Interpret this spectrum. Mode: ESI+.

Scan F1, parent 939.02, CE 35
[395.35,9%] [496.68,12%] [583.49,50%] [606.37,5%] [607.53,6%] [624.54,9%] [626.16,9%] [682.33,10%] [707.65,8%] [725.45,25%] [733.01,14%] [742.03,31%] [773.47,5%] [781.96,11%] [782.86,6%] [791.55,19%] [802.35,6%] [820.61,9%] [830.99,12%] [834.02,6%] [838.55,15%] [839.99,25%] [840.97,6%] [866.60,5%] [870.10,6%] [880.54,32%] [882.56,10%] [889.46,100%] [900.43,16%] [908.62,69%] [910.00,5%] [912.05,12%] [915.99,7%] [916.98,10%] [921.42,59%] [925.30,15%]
Likely multiply charged ion. This ion alone may not settle the call. The spectrum may be mixed. tR 3788 s.

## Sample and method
Listed for the study as a whole: food metagenome, blank sample
Acquired on: LTQ-FT (Thermo Fisher Scientific)
Sample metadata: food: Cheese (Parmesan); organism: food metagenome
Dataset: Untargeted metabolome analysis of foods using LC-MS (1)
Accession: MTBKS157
